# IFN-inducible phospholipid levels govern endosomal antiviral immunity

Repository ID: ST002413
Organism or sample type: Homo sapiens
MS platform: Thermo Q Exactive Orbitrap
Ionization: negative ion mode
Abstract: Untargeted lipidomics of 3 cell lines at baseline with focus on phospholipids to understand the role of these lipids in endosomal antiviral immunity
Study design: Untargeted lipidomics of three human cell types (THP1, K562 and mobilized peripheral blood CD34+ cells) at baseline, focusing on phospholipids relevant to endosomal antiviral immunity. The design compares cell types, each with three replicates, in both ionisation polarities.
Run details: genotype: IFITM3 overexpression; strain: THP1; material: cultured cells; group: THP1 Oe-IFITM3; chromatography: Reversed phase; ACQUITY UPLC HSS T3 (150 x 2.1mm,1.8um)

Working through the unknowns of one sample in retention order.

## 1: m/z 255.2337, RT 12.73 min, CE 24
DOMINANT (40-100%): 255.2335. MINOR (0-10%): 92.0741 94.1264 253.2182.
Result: Ion formula probably C16H31O2-. This scan alone may not settle the call.

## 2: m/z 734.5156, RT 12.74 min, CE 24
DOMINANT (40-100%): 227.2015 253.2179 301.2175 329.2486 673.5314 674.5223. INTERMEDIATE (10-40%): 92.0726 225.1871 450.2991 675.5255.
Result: Ion formula probably C42H73NO7P-.
Annotated peaks: 92.0726 C3H10NO2-; 225.1871 C14H25O2-; 227.2015 C14H27O2-; 253.2179 C16H29O2-; 301.2175 C20H29O2-; 329.2486 C22H33O2-; 450.2991 C22H45NO6P-

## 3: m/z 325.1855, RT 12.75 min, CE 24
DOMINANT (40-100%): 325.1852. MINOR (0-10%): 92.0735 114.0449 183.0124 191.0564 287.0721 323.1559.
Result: Ion C18H29O3S-, likely [M-H]- of C18H30O3S; structure open.

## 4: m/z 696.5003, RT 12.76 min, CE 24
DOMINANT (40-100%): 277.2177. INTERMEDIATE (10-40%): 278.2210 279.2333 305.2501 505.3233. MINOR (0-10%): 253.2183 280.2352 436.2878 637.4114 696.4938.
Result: Ion C39H71NO7P-, likely [M-H]- of C39H72NO7P; structure open. (p = 0.94).
Annotated peaks: 253.2183 C16H29O2-; 277.2177 C18H29O2-; 279.2333 C18H31O2-; 305.2501 C20H33O2-; 696.4938 C39H71NO7P- (precursor)

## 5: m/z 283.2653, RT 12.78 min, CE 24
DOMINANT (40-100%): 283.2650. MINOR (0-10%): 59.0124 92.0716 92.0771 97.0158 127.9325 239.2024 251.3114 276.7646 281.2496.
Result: Ion C18H35O2-, likely [M-H]- of C18H36O2; structure open.

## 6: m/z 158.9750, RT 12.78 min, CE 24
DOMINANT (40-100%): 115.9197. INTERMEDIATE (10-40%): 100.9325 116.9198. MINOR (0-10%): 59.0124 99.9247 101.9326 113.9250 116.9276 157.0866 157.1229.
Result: Reads as inorganic or metal-containing ion. (p = 0.80)

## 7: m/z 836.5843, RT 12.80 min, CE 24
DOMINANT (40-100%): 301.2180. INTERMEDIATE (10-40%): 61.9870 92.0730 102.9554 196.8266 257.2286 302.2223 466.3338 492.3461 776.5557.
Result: Composition C47H83NO9P-; not identified further.

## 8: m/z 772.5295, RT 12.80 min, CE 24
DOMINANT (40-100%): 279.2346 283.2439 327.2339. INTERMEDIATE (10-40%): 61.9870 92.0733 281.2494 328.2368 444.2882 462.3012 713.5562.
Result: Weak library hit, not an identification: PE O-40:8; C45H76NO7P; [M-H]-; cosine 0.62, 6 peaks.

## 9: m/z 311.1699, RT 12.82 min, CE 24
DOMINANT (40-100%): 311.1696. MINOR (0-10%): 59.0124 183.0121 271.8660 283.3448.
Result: Ion C17H27O3S-, likely [M-H]- of C17H28O3S; structure open.

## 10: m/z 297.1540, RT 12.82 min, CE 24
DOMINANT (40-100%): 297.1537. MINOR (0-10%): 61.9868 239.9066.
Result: Composition C16H25O3S-; not identified further. This scan alone may not settle the call.

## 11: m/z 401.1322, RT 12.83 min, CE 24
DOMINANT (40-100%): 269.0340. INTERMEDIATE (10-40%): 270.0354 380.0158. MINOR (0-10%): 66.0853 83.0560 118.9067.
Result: Tentative formulas, best first: C17H26N2O5PS- (54% of fragment height).

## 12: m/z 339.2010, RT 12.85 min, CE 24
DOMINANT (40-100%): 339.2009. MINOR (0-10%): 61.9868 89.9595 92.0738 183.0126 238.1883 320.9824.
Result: Ion formula probably C19H31O3S-. This scan alone may not settle the call.

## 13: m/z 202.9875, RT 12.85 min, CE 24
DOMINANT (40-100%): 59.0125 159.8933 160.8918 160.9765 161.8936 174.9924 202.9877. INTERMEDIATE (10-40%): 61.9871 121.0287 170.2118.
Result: Reads as inorganic or metal-containing ion. (p = 0.80)

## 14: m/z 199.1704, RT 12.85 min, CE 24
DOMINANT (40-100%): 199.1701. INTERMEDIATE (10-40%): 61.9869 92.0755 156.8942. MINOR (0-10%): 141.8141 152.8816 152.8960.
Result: Reads as inorganic or metal-containing ion. This scan alone may not settle the call. (p = 0.78)

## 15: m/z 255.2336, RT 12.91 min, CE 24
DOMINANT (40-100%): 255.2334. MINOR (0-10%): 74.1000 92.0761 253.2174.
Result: Ion formula probably C16H31O2-. This scan alone may not settle the call.

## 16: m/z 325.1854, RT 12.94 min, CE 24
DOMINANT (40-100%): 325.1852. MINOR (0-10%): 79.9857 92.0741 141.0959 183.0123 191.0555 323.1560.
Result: Ion C18H29O3S-, likely [M-H]- of C18H30O3S; structure open.

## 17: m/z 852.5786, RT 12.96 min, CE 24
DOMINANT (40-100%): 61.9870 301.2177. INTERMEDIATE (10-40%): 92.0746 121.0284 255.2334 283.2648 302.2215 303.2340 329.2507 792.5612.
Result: Composition C47H83NO10P-; not identified further.

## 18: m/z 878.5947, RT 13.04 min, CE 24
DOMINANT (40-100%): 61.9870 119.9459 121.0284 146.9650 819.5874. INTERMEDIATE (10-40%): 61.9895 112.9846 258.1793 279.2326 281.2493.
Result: Ion formula probably C49H85NO10P-. This scan alone may not settle the call.

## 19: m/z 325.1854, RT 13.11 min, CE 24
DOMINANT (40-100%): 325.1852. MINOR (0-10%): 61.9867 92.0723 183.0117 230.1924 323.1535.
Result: Composition C18H29O3S-; not identified further. This scan alone may not settle the call.

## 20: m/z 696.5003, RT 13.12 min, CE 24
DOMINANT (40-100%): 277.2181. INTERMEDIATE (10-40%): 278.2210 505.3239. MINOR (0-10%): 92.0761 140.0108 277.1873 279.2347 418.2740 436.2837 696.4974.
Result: Likely the lipid PE O-34:4 (C39H72NO7P, [M-H]-). This scan alone may not settle the call. (p = 0.75).
Annotated peaks: 277.2181 C18H29O2-; 418.2740 C21H41NO5P-; 436.2837 C21H43NO6P-; 696.4974 C39H71NO7P- (precursor)

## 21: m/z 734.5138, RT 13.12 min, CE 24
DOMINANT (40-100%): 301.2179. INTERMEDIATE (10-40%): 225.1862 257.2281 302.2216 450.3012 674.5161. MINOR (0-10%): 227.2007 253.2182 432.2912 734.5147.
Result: Ion formula probably C42H73NO7P-.
Annotated peaks: 225.1862 C14H25O2-; 253.2182 C16H29O2-; 257.2281 C19H29-; 301.2179 C20H29O2-; 734.5147 C42H73NO7P- (precursor)

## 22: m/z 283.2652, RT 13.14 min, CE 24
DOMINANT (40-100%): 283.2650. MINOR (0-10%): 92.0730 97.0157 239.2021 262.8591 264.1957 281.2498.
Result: Composition C18H35O2-; not identified further. Possibly formed in the source.

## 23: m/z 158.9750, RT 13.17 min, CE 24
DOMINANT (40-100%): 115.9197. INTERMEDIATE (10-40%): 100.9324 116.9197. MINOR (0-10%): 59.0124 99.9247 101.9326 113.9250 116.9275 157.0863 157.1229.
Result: Reads as inorganic or metal-containing ion. (p = 0.80)

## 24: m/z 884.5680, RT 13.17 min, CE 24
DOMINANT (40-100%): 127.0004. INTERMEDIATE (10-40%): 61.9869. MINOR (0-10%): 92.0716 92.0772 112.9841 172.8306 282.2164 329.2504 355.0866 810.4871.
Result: Ion formula probably C45H84NNaO12P-. This ion alone may not settle the call.

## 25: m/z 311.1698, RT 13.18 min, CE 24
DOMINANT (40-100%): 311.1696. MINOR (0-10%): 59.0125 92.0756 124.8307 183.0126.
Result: Ion formula probably C17H27O3S-.

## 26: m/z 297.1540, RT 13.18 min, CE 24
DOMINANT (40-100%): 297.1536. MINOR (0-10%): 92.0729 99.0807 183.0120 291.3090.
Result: Composition C16H25O3S-; not identified further. This scan alone may not settle the call.

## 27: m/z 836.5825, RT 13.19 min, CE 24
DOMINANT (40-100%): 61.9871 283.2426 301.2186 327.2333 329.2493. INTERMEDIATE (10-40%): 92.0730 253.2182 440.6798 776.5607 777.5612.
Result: Ion formula probably C47H83NO9P-. This scan alone may not settle the call.

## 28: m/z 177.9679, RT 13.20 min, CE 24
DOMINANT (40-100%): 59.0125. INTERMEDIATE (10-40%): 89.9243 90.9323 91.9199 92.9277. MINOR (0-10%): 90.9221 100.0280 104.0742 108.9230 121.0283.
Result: Reads as inorganic or metal-containing ion. (p = 0.80)

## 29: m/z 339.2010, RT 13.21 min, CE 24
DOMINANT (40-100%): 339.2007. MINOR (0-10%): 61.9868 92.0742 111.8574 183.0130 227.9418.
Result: Ion formula probably C19H31O3S-. This scan alone may not settle the call.

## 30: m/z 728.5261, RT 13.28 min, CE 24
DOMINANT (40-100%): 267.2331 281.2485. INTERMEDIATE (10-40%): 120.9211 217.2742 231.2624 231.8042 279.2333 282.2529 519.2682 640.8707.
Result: Ion C40H75NO8P-, likely [M-H]- of C40H76NO8P; structure open. Likely class: Glycerophospholipids. This scan alone may not settle the call. (p = 0.93).
Annotated peaks: 267.2331 C17H31O2-; 279.2333 C18H31O2-; 281.2485 C18H33O2-

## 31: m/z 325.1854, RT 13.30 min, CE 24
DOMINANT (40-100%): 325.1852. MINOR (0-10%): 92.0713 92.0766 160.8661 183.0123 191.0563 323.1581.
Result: Ion C18H29O3S-, likely [M-H]- of C18H30O3S; structure open.

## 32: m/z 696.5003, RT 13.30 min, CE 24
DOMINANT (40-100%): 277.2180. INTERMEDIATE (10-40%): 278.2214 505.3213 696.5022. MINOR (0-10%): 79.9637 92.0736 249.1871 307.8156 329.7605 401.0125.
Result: Ion C39H71NO7P-, likely [M-H]- of C39H72NO7P; structure open. Likely class: Glycerophospholipids. (p = 0.91).
Annotated peaks: 249.1871 C16H25O2-; 277.2180 C18H29O2-; 696.5022 C39H71NO7P- (precursor)

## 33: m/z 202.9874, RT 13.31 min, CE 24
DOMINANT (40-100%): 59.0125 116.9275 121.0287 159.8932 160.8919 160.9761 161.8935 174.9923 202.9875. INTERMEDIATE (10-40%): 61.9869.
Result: Reads as inorganic or metal-containing ion. This scan alone may not settle the call. (p = 0.78)

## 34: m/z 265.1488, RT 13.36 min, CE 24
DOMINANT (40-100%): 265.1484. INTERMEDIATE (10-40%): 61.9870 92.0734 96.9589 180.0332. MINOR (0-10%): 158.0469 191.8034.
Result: Ion formula probably C12H25O4S-.
